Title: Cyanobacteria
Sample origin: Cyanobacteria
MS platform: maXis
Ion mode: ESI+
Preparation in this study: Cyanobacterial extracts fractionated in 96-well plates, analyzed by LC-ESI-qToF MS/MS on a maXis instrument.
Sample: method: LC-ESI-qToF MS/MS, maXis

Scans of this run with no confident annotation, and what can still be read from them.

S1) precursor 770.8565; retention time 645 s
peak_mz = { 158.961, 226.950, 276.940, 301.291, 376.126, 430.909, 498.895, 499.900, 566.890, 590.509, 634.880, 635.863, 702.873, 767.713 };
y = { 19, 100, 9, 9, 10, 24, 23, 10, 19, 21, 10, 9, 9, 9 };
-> Likely salt cluster ion: C11H7O18F6Na10+. This scan alone may not settle the call. Estimated probability 0.88.

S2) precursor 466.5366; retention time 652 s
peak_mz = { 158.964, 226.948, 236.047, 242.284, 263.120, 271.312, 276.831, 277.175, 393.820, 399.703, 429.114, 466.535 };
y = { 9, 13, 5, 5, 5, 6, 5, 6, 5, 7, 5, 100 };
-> Best ion formula, uncertain: C32H68N+. May be an in-source fragment.

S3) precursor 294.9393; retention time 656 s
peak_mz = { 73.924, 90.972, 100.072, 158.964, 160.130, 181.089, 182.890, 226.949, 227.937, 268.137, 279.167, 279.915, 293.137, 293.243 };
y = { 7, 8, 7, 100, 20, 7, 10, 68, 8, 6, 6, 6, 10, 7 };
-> Likely inorganic or metal-containing ion. Estimated probability 0.80.

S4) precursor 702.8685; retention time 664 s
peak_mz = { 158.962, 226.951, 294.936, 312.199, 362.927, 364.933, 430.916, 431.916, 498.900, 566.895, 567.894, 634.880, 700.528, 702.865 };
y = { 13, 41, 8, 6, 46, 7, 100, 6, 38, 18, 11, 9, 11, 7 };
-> Likely salt cluster ion: C10H6O16F6Na9+. This scan alone may not settle the call. Estimated probability 0.85.

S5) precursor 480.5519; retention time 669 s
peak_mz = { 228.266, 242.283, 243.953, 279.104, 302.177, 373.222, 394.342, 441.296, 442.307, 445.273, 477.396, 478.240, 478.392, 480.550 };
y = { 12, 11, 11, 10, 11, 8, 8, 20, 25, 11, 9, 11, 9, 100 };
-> Best ion formula, uncertain: C33H70N+. This scan alone may not settle the call.

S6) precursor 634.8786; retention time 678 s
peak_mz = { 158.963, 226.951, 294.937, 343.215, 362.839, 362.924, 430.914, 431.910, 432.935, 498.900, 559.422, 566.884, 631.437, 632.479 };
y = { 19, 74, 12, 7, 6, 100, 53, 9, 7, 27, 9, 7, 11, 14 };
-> Likely inorganic or metal-containing ion. Estimated probability 0.80.

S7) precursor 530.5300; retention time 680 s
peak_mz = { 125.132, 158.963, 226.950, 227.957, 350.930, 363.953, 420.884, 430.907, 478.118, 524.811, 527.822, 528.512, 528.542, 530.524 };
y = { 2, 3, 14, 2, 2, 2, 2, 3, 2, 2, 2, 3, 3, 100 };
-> Best ion formula, uncertain: C34H69NNaO+. This ion alone may not settle the call.

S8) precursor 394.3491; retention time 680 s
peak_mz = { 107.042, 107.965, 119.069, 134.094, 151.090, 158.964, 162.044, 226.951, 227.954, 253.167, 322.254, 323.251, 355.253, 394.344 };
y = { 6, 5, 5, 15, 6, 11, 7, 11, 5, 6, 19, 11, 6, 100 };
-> Best ion formula, uncertain: C28H44N+. This scan alone may not settle the call.
